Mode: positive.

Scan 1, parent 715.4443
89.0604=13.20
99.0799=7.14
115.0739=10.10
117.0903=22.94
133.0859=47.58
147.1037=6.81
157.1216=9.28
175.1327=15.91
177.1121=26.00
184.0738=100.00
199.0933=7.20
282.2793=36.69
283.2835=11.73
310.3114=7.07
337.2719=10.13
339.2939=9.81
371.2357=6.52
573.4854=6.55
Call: By mass alone: 89.0604 C4H9O2+. Elutes at 544 s.

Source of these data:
Organism: Homo sapiens
MS platform: maXis
Run details: extract: methanol; treatment: after tooth brushing; time: time point 2; material: saliva
Dataset: SEED - Saliva Metabolomics
Repository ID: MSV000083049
